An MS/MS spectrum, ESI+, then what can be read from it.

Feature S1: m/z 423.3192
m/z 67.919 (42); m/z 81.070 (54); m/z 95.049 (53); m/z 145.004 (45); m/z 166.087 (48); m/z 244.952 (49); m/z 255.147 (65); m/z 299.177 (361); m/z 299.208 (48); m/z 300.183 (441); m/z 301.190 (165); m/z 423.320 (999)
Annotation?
Ion formula C22H44N2NaO4+; adduct and structure open. Another ion of the same compound would help confirm this. Retention 4.2 min.

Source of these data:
Sample origin: Homo sapiens
Instrument: Q Exactive
Extract: ethanol-water (9:1)
Time: visit 1
Method: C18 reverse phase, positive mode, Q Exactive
Material: stool
Treatment: sleep restriction/sleep loss
Project: ONR Primary - Stool
Accession: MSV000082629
